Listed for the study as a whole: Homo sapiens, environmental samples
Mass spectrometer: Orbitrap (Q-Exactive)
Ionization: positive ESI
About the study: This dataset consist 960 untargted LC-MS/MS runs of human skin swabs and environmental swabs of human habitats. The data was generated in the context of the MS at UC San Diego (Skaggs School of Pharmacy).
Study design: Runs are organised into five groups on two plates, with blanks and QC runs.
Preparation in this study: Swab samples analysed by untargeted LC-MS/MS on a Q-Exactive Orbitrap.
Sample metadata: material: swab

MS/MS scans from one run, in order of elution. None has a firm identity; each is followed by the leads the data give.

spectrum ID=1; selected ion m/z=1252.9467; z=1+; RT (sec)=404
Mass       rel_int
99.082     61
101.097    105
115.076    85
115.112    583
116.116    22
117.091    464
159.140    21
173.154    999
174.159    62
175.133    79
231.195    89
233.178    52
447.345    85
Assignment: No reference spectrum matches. No confident formula. Fragments with one fitting formula: 173.154 C10H21O2+, 117.091 C6H13O2+, 115.112 C7H15O+, 115.076 C6H11O2+, 101.097 C6H13O+.

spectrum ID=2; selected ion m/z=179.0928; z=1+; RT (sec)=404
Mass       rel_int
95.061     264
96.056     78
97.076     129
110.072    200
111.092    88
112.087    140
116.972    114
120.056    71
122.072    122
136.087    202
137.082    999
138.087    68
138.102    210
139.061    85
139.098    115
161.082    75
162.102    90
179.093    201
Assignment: C8H11N4O+; most likely C8H10N4O as [M+H]+. No structure assigned.
Peak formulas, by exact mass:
- 179.093 C8H11N4O+ (precursor)
- 161.082 C8H9N4+
- 139.061 C5H7N4O+
- 137.082 C6H9N4+
- 136.087 C7H10N3+
- 122.072 C6H8N3+
- 120.056 C6H6N3+
- 112.087 C5H10N3+
- 111.092 C6H11N2+
- 110.072 C5H8N3+
- 97.076 C5H9N2+
- 96.056 C4H6N3+
- 95.061 C5H7N2+

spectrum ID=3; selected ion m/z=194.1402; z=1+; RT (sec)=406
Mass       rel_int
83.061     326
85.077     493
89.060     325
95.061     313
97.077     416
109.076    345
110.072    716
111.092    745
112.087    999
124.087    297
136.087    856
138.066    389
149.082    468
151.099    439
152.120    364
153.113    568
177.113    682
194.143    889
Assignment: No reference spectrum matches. Candidate ion formulas, none certain: C9H16N5+ (82% of fragment height). The first would be C9H15N5 as [M+H]+. Assuming C9H16N5+: main product ions: 153.113 C7H13N4+, 149.082 C7H9N4+, 136.087 C7H10N3+, 124.087 C6H10N3+, 112.087 C5H10N3+, 111.092 C6H11N2+, 110.072 C5H8N3+, 109.076 C6H9N2+, 97.077 C5H9N2+, 95.061 C5H7N2+, 85.077 C4H9N2+, 83.061 C4H7N2+. Neutral losses: NH3 to 177.113, C2H7N to 149.082.

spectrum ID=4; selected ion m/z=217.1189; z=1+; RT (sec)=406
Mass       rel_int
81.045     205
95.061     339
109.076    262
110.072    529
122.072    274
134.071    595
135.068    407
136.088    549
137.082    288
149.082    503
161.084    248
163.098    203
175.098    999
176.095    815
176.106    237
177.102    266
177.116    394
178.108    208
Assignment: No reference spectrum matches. No confident formula. Fragments with one fitting formula: 149.082 C7H9N4+, 137.082 C6H9N4+, 134.071 C7H8N3+, 122.072 C6H8N3+, 110.072 C5H8N3+, 109.076 C6H9N2+, 95.061 C5H7N2+, 81.045 C4H5N2+.

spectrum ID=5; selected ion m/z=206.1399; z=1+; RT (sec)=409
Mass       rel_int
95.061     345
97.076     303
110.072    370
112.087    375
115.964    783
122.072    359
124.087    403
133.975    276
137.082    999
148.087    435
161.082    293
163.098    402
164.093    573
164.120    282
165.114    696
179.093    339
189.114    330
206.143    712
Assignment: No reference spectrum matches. No confident formula. Neutral losses: NH3 to 189.114, C3H6 to 164.093, C2H7N to 161.082. Fragments with one fitting formula: 165.114 C8H13N4+, 161.082 C8H9N4+, 148.087 C8H10N3+, 137.082 C6H9N4+, 124.087 C6H10N3+, 122.072 C6H8N3+, 112.087 C5H10N3+, 110.072 C5H8N3+, 97.076 C5H9N2+, 95.061 C5H7N2+.

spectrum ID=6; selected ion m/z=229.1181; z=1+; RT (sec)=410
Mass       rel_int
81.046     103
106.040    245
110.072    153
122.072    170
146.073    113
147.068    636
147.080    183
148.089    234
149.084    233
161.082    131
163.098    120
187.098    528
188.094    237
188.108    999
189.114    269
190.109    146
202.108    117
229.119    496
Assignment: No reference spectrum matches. No confident formula. Neutral losses: HCN to 202.108. Fragments with one fitting formula: 161.082 C8H9N4+, 122.072 C6H8N3+, 110.072 C5H8N3+, 106.040 C5H4N3+.

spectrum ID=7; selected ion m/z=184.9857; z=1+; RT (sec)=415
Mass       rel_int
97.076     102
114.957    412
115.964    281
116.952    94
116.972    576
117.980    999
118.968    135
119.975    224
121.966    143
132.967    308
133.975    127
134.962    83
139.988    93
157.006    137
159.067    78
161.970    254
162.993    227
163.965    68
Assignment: Reads as inorganic or metal-containing ion.

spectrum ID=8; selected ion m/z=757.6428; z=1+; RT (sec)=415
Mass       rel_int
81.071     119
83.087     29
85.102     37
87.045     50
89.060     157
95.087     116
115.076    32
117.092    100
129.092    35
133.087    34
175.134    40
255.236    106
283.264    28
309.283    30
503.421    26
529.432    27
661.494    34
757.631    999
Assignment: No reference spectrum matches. No confident formula. Fragments with one fitting formula: 89.060 C4H9O2+.

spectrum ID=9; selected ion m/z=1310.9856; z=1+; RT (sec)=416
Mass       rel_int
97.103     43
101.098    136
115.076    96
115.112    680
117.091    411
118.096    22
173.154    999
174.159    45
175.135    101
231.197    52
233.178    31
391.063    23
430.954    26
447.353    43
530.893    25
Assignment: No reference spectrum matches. No confident formula. Fragments with one fitting formula: 173.154 C10H21O2+, 117.091 C6H13O2+, 115.112 C7H15O+.

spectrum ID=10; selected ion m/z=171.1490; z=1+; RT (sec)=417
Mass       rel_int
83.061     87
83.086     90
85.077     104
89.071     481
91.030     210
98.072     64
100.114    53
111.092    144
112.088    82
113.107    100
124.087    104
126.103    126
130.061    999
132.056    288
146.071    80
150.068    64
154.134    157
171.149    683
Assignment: Best ion formula, uncertain: C9H19N2O+. A better scan would help confirm this.

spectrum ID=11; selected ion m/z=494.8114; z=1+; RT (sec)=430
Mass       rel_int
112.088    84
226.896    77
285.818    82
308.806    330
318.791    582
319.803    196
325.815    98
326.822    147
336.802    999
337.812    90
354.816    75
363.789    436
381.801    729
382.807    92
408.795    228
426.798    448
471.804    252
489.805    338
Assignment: Reads as inorganic or metal-containing ion.

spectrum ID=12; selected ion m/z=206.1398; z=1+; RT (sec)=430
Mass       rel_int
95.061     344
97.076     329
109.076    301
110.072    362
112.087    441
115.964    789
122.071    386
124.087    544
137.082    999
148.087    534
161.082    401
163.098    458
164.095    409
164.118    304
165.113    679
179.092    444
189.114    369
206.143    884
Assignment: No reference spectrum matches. No confident formula. Neutral losses: NH3 to 189.114, C2H7N to 161.082. Fragments with one fitting formula: 164.118 C9H14N3+, 161.082 C8H9N4+, 148.087 C8H10N3+, 137.082 C6H9N4+, 124.087 C6H10N3+, 122.071 C6H8N3+, 112.087 C5H10N3+, 110.072 C5H8N3+, 109.076 C6H9N2+, 97.076 C5H9N2+, 95.061 C5H7N2+.

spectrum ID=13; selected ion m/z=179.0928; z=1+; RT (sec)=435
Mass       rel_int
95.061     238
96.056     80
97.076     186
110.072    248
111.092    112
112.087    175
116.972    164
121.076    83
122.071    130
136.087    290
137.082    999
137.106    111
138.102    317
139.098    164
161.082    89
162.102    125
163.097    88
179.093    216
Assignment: Best ion formula, uncertain: C8H11N4O+.
Peak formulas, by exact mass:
- 179.093 C8H11N4O+ (precursor)
- 161.082 C8H9N4+
- 137.082 C6H9N4+
- 136.087 C7H10N3+
- 122.071 C6H8N3+
- 121.076 C7H9N2+
- 112.087 C5H10N3+
- 111.092 C6H11N2+
- 110.072 C5H8N3+
- 97.076 C5H9N2+
- 96.056 C4H6N3+
- 95.061 C5H7N2+

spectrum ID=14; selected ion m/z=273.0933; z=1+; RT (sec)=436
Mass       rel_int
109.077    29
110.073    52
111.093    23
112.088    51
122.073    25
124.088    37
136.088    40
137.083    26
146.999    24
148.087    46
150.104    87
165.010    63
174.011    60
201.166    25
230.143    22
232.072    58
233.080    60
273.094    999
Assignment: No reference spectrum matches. No confident formula.

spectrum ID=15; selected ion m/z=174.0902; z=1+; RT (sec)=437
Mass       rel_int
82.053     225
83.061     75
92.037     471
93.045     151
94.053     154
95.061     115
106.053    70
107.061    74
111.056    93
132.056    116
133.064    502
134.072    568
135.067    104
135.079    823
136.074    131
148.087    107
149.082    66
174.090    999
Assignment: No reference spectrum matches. No confident formula. Fragments with one fitting formula: 134.072 C7H8N3+, 132.056 C7H6N3+, 107.061 C6H7N2+.

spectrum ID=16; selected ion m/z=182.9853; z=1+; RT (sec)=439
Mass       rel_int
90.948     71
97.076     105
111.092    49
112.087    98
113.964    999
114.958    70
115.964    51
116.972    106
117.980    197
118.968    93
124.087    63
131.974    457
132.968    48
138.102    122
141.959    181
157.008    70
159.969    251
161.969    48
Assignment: Reads as inorganic or metal-containing ion.

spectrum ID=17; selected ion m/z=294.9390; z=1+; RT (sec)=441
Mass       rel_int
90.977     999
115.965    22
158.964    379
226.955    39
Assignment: Reads as inorganic or metal-containing ion.

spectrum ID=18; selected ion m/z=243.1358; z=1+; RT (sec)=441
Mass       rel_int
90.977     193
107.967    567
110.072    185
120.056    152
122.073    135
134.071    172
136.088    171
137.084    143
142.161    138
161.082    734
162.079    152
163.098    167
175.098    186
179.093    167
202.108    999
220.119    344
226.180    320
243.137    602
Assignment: The ion is C12H15N6+. Another ion of the same compound would help confirm this.

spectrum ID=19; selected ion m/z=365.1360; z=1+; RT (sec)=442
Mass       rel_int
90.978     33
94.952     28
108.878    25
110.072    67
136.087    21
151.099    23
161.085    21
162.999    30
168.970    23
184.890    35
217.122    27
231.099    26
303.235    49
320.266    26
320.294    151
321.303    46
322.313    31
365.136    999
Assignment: Best ion formula, uncertain: C20H22NaO5+. A better scan would help confirm this.

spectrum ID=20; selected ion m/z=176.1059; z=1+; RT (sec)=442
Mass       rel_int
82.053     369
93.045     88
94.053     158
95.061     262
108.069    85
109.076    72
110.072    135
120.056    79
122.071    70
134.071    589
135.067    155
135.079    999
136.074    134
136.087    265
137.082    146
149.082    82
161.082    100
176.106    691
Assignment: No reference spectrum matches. No confident formula. Fragments with one fitting formula: 149.082 C7H9N4+, 137.082 C6H9N4+, 136.087 C7H10N3+, 134.071 C7H8N3+, 122.071 C6H8N3+, 120.056 C6H6N3+, 110.072 C5H8N3+, 109.076 C6H9N2+.

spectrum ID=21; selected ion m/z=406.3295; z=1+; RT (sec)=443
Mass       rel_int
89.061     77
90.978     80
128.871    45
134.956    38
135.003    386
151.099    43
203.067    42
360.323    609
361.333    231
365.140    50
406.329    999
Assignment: C23H45NNaO3+; most likely C23H45NO3 as [M+Na]+. No structure assigned. A better scan would help confirm this.
Peak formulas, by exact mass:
- 406.329 C23H45NNaO3+ (precursor)
- 360.323 C22H43NNaO+
Candidates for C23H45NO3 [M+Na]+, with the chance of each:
- 0.26 Serinolamide A, CCCCCCCCCCCCCC=CCCC(=O)N(C)C(CO)COC
- 0.03 11-(dodecanoylamino)undecanoic acid, CCCCCCCCCCCC(=O)NCCCCCCCCCCC(=O)O
- 0.71 not listed

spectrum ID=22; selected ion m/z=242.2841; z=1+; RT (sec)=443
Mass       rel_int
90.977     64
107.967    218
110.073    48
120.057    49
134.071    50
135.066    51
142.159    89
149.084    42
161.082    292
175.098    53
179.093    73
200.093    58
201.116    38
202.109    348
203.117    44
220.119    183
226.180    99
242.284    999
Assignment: Best ion formula, uncertain: C16H36N+. Much of the strong signal is not assigned to this ion.

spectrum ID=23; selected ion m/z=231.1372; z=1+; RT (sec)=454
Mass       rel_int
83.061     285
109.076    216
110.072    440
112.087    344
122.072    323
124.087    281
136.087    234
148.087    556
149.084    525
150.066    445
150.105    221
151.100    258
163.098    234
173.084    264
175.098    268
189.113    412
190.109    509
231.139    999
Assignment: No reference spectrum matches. No confident formula. Fragments with one fitting formula: 163.098 C8H11N4+, 124.087 C6H10N3+, 122.072 C6H8N3+, 110.072 C5H8N3+, 109.076 C6H9N2+, 83.061 C4H7N2+.

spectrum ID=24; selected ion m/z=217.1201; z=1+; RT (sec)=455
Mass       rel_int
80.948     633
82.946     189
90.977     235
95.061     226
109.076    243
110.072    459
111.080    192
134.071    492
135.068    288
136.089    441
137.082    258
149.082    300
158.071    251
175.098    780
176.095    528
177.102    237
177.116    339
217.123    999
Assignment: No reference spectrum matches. No confident formula. Fragments with one fitting formula: 158.071 C9H8N3+, 149.082 C7H9N4+, 137.082 C6H9N4+, 134.071 C7H8N3+, 110.072 C5H8N3+, 109.076 C6H9N2+, 95.061 C5H7N2+.

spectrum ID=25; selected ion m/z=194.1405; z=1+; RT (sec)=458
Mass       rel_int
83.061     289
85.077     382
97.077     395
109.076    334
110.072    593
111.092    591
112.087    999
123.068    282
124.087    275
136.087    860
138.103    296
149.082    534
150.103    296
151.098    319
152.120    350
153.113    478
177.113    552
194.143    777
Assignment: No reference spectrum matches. Candidate ion formulas, none certain: C9H16N5+ (87% of fragment height). Assuming C9H16N5+: fragments: 153.113 C7H13N4+, 151.098 C7H11N4+, 150.103 C8H12N3+, 149.082 C7H9N4+, 138.103 C7H12N3+, 136.087 C7H10N3+, 124.087 C6H10N3+, 112.087 C5H10N3+, 111.092 C6H11N2+, 110.072 C5H8N3+, 109.076 C6H9N2+, 97.077 C5H9N2+, 85.077 C4H9N2+, 83.061 C4H7N2+. Neutral losses: NH3 to 177.113, C2H7N to 149.082.
